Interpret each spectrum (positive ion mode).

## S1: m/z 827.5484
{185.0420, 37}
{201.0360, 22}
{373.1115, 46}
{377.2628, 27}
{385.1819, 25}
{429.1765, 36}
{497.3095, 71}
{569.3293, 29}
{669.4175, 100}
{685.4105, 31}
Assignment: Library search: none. No confident formula. Eluted at 7.0 min.

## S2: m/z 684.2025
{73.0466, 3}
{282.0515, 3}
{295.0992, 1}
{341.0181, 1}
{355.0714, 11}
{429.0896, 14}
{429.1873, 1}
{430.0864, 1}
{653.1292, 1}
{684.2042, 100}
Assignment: Likely siloxane background ion. A better scan would help confirm this. Estimated probability 0.93. Eluted at 7.0 min.

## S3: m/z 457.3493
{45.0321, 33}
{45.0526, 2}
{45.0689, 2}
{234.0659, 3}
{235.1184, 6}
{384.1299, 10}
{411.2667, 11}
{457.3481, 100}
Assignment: Tentative composition C24H50NaO6+. A better scan would help confirm this. Eluted at 6.9 min.

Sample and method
Species: Thapsia garganica
Preparation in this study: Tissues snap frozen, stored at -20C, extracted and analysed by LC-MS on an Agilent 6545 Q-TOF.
Project: Thapsia Chemical Defense
Keywords: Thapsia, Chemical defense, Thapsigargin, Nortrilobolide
